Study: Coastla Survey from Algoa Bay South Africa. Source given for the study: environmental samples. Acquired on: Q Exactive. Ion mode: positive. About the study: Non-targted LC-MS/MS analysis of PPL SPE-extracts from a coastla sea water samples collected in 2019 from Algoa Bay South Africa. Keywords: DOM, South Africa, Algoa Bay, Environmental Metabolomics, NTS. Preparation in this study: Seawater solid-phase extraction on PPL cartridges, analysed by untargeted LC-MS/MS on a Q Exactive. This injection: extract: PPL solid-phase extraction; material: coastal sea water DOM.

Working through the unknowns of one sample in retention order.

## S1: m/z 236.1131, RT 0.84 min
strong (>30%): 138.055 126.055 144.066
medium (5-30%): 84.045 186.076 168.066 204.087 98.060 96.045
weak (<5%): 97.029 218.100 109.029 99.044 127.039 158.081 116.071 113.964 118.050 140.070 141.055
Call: Likely Methyl 2-acetamido-2-deoxy-glucopyranoside, COC1OC(CO)C(O)C(O)C1NC(C)=O or a close isomer (C9H17NO6, [M+H]+). Likely class: Organooxygen compounds. Estimated probability 0.78.
Annotated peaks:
204.087 C8H14NO5+
186.076 C8H12NO4+
168.066 C8H10NO3+
144.066 C6H10NO3+
138.055 C7H8NO2+
126.055 C6H8NO2+
98.060 C5H8NO+
97.029 C5H5O2+
96.045 C5H6NO+
84.045 C4H6NO+

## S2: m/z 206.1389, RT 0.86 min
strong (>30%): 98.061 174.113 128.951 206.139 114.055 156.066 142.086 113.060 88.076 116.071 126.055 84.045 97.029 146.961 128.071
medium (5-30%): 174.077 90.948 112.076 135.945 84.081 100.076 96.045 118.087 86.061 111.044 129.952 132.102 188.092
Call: The ion is C9H20NO4+. This scan alone may not settle the call. Estimated probability 0.96.
Annotated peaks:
206.139 C9H20NO4+ (precursor)
174.113 C8H16NO3+
142.086 C7H12NO2+
132.102 C6H14NO2+
128.071 C6H10NO2+
126.055 C6H8NO2+
118.087 C5H12NO2+
116.071 C5H10NO2+
113.060 C6H9O2+
112.076 C6H10NO+
111.044 C6H7O2+
100.076 C5H10NO+
98.061 C5H8NO+
97.029 C5H5O2+
96.045 C5H6NO+
88.076 C4H10NO+
86.061 C4H8NO+
84.081 C5H10N+
84.045 C4H6NO+

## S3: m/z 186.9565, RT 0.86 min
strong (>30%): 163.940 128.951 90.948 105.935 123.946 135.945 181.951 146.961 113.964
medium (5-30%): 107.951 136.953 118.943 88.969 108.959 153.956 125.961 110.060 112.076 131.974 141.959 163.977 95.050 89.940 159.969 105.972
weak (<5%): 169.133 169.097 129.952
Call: Likely inorganic or metal-containing ion. Estimated probability 0.80.

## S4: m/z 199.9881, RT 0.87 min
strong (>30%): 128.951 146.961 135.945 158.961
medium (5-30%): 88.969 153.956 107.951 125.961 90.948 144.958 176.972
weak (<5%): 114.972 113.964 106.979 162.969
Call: Likely inorganic or metal-containing ion. Estimated probability 0.80.

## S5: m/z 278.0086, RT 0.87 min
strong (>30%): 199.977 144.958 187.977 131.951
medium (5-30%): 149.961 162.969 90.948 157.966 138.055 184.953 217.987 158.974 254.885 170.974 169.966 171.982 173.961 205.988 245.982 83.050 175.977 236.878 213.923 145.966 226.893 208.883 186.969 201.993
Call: Likely inorganic or metal-containing ion. Estimated probability 0.80.

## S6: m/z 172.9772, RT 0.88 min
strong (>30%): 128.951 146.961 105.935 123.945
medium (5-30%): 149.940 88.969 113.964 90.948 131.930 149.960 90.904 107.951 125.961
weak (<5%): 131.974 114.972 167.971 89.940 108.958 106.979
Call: Likely inorganic or metal-containing ion. Estimated probability 0.80.

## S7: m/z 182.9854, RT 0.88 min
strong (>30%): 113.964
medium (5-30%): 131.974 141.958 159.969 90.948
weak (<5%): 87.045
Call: Likely inorganic or metal-containing ion. Estimated probability 0.80.

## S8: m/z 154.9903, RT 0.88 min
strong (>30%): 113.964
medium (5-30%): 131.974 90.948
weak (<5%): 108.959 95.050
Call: Likely iron adduct ion: FeC4H7N2O+. Estimated probability 0.86.

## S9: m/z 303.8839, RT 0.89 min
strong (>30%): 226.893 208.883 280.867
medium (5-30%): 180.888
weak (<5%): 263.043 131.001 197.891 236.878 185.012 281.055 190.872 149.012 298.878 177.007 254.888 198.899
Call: Likely inorganic or metal-containing ion. Estimated probability 0.80.

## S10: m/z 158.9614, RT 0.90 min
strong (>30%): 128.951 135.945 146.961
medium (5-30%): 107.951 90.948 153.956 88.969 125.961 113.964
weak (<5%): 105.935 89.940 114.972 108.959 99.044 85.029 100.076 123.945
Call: Likely inorganic or metal-containing ion. Estimated probability 0.80.

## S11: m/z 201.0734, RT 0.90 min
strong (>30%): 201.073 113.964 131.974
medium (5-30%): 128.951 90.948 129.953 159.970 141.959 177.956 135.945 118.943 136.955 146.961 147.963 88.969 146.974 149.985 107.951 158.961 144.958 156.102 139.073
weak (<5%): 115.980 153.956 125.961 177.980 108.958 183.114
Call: Best ion formula, uncertain: C7H14NaO5+. This scan alone may not settle the call. Some main peaks are unassigned, so the spectrum may be mixed.

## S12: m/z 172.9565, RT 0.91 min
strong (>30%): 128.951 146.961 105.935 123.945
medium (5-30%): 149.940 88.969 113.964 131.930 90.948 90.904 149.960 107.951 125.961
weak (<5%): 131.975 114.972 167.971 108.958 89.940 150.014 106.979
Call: Likely inorganic or metal-containing ion. Estimated probability 0.80.

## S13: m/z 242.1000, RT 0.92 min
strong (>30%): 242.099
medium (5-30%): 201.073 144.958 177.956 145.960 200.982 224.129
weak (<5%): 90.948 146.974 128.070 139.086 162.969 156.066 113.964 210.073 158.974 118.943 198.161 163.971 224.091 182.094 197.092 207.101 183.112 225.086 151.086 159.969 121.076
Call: The ion is C9H17NNaO5+. Another ion of the same compound would help confirm this.

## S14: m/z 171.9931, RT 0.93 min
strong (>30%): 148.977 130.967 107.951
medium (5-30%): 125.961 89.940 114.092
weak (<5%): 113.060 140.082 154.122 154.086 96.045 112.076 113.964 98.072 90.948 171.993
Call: Likely inorganic or metal-containing ion. Estimated probability 0.80.

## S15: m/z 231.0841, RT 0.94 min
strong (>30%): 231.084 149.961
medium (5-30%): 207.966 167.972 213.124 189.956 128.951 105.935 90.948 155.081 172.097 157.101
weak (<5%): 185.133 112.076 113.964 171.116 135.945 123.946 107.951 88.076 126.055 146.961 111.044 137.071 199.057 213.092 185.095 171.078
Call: Best ion formula, uncertain: C8H16NaO6+. This spectrum alone may not be enough to confirm it.
